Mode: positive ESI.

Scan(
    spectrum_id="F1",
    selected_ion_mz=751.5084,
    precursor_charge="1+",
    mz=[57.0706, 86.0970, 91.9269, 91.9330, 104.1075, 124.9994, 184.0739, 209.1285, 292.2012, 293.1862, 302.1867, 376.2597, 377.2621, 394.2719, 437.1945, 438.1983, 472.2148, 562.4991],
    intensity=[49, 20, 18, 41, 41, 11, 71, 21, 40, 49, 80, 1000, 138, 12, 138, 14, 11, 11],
    annotation=["C4H9+", "", "", "", "C5H14NO+", "", "", "", "", "C16H25N2O3+", "C17H24N3O2+", "", "", "", "C22H25N6O4+", "", "", ""]
)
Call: Tentative composition C42H67N6O6+. Confidence 0.81. tR 2.1 min.

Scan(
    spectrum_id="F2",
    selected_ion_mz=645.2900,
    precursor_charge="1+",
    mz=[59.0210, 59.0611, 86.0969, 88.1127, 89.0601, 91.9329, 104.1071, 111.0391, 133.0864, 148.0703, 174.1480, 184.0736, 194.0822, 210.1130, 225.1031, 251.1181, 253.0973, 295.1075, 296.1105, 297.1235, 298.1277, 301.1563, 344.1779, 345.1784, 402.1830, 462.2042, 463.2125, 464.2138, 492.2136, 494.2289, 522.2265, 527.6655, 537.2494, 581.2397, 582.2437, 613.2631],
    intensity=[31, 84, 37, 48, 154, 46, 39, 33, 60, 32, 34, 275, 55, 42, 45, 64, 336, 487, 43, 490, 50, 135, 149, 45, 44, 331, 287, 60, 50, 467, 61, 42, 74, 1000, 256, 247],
    annotation=["", "C2H7N2+", "", "C5H14N+", "", "", "", "", "", "", "", "", "C10H12NO3+", "C11H16NO3+", "C14H13N2O+", "C16H15N2O+", "C15H13N2O2+", "C17H15N2O3+", "", "C17H17N2O3+", "", "C17H21N2O3+", "C22H22N3O+", "", "C24H24N3O3+", "C26H28N3O5+", "", "", "C27H30N3O6+", "C27H32N3O6+", "", "", "", "C33H33N4O6+ loss of C2H8O2", "", ""]
)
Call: Likely formula C35H40N4O8 ([M+H]+, ion C35H41N4O8+). Confidence 0.75. tR 2.1 min.
Candidates for C35H40N4O8 [M+H]+, with the chance of each: C=CC1=C(C)C(=C(OC)c2[nH]c(C(OC)c3[nH]c(C=C4NC(=O)C(C)=C4C=C)c(C)c3CCC(=O)O)c(CCC(=O)O)c2C)NC1=O: 0.19; none of these: 0.81

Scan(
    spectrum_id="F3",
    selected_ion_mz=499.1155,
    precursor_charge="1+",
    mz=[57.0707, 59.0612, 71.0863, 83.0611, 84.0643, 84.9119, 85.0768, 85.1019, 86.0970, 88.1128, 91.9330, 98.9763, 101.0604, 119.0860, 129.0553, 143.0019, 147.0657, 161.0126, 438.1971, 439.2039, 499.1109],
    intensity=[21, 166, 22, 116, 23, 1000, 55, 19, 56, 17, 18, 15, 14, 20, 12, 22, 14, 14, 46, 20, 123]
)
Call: Fragments with one fitting formula: 86.0970 C5H12N+, 85.0768 C4H9N2+, 83.0611 C4H7N2+, 59.0612 C2H7N2+. No formula scored well. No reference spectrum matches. tR 2.1 min.

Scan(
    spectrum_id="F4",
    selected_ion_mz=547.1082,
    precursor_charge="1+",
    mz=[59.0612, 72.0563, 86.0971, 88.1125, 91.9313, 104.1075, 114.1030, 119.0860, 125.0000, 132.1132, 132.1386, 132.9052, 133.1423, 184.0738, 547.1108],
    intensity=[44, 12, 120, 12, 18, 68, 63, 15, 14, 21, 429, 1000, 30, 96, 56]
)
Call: Fragments with one fitting formula: 132.1386 C7H18NO+, 104.1075 C5H14NO+, 86.0971 C5H12N+. No formula scored well. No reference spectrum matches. tR 2.1 min.

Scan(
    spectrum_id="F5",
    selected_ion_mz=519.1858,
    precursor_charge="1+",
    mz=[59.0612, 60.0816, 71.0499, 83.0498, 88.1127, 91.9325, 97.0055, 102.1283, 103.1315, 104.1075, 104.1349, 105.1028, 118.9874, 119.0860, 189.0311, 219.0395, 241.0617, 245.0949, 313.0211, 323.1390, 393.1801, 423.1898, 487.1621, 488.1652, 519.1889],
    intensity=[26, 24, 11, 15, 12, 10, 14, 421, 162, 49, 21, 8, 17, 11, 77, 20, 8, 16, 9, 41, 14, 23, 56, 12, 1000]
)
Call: Neutral losses: CH4O to 487.1621. Fragments with one fitting formula: 104.1075 C5H14NO+, 102.1283 C6H16N+, 60.0816 C3H10N+, 59.0612 C2H7N2+. No formula scored well. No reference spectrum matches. tR 2.1 min.

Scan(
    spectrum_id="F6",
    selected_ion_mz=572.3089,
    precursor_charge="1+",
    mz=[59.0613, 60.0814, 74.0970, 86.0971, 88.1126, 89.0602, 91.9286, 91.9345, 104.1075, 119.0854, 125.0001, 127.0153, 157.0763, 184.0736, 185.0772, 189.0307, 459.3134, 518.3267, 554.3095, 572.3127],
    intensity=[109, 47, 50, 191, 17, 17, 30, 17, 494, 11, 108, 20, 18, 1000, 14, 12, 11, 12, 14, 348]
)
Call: Fragments with one fitting formula: 104.1075 C5H14NO+, 86.0971 C5H12N+, 59.0613 C2H7N2+. Often a marker: 104.1075 (choline); isomers are possible. No formula scored well. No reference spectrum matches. tR 2.1 min.

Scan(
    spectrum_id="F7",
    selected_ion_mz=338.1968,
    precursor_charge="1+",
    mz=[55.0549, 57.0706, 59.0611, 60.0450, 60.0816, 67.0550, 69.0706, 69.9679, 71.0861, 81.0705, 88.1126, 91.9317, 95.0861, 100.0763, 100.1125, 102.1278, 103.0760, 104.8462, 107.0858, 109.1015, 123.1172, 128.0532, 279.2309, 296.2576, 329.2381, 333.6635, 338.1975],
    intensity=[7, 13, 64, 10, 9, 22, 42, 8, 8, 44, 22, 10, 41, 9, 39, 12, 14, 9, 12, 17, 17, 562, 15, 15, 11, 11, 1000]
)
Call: Tentative composition C18H28NO5+. The call may need more than this one scan. tR 2.1 min.

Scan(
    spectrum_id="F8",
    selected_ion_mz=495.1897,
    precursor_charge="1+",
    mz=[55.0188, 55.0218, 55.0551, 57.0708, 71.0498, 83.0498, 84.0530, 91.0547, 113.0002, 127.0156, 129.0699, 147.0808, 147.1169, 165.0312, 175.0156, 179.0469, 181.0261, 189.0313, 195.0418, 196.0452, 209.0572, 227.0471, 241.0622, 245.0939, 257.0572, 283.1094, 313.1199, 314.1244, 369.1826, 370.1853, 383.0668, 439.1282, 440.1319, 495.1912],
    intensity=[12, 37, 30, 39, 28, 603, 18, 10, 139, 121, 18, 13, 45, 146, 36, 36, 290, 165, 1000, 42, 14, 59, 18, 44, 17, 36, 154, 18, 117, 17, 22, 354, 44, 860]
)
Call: Neutral losses: C4H8 to 439.1282. Fragments with one fitting formula: 83.0498 C5H7O+. Formula candidates: C21H37O9P2+, score 0.24. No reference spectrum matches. tR 2.1 min.

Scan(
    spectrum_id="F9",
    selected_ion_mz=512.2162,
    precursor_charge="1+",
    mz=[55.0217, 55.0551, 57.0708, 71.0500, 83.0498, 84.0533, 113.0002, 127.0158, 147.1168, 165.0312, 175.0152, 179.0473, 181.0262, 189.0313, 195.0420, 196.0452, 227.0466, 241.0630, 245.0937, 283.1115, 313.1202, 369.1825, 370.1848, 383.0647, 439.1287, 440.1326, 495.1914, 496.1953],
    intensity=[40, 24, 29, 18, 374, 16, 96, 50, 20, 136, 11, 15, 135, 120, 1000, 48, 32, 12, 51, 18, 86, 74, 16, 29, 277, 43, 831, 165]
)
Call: Neutral losses: NH3 to 495.1914. Fragments with one fitting formula: 83.0498 C5H7O+. Formula candidates: C24H35ClN3O7+, score 0.09. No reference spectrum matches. tR 2.1 min.

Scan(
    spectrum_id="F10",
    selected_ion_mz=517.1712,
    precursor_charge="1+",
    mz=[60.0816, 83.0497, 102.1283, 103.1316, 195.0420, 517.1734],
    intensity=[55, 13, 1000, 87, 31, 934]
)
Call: Fragments with one fitting formula: 102.1283 C6H16N+, 60.0816 C3H10N+. No formula scored well. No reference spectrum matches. tR 2.1 min.

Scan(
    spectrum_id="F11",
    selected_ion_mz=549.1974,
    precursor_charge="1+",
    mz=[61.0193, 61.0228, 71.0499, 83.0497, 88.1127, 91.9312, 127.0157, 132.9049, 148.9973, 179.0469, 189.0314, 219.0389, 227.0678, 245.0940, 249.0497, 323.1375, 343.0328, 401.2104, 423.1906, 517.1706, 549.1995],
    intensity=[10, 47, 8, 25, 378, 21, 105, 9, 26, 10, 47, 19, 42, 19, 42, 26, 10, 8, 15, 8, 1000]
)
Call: Tentative composition C22H40NaO10P2+. This ion alone may not settle the call. tR 2.1 min.

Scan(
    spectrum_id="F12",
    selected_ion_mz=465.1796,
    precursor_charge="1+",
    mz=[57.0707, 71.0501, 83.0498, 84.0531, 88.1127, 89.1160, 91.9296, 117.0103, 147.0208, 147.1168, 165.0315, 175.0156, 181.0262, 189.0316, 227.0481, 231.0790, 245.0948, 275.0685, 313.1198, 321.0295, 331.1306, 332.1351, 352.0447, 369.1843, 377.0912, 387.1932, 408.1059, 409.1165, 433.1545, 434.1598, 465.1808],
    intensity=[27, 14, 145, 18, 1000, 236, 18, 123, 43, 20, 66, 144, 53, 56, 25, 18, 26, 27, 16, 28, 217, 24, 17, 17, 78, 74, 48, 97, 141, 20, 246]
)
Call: Tentative composition C20H35O8P2+. This ion alone may not settle the call. Much of the strong signal is not assigned to this ion. tR 2.1 min.

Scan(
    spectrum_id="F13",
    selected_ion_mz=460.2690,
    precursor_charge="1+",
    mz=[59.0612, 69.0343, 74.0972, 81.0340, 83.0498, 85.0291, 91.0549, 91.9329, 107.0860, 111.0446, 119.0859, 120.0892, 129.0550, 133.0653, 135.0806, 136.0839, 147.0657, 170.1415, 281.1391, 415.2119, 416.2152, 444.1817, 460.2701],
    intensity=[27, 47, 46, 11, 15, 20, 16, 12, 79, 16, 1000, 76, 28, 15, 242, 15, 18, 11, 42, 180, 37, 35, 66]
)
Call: Neutral losses: C2H7N to 415.2119. Fragments with one fitting formula: 119.0859 C9H11+, 107.0860 C8H11+. No formula scored well. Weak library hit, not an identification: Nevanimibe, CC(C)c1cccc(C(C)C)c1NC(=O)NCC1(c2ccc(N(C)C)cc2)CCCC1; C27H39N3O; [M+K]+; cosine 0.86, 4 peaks. tR 2.2 min.

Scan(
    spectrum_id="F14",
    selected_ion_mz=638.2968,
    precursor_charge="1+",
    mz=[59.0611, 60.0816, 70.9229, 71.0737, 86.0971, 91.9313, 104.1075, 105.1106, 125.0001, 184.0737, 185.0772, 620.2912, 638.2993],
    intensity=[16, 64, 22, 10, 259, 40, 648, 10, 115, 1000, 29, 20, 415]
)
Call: Fragments with one fitting formula: 104.1075 C5H14NO+, 86.0971 C5H12N+, 60.0816 C3H10N+. Often a marker: 104.1075 (choline); isomers are possible. No formula scored well. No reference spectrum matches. tR 2.2 min.

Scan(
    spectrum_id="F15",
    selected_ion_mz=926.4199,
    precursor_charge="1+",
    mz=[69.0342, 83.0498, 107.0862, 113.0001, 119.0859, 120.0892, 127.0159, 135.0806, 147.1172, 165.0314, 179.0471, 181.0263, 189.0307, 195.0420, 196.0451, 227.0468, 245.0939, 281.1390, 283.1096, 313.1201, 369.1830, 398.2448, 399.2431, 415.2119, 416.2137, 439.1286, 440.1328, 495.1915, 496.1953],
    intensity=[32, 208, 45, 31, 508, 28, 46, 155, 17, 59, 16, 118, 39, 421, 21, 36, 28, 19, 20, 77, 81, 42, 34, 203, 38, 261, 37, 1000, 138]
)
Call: Fragments with one fitting formula: 119.0859 C9H11+, 83.0498 C5H7O+. No formula scored well. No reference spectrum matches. tR 2.2 min.

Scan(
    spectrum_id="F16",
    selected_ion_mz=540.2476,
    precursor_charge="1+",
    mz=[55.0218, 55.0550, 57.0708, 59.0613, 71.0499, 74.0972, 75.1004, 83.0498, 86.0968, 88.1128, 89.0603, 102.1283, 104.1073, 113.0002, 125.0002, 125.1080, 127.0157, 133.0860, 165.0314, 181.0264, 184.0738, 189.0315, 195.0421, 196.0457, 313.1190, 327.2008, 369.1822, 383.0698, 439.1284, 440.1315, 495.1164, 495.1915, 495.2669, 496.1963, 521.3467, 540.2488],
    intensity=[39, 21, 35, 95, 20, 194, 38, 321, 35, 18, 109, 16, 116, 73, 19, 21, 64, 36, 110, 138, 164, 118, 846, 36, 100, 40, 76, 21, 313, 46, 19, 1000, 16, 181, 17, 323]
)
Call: Neutral losses: C2H7N to 495.1915. Fragments with one fitting formula: 104.1073 C5H14NO+, 89.0603 C4H9O2+, 83.0498 C5H7O+, 74.0972 C4H12N+, 59.0613 C2H7N2+. No formula scored well. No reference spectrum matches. tR 2.2 min.

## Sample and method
Organism or sample type: Homo sapiens
Instrument: Q-Exactive
Preparation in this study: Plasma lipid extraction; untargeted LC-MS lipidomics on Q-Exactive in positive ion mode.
Method: positive mode LC-MS, Q-Exactive
Material: plasma
Clinical group: early-stage lung cancer
Data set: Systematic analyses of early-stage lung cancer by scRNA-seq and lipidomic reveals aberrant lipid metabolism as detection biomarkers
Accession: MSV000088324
